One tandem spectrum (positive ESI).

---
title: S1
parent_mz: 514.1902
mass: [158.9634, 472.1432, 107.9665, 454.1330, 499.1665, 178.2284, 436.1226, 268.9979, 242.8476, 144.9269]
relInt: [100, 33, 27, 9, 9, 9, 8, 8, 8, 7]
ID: Mass differences fit C3H6 to 472.1432.
